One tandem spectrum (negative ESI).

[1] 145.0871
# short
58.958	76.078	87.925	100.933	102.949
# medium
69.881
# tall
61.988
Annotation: Ion formula probably C7H13O3-. Much of the strong signal is not assigned to this ion.
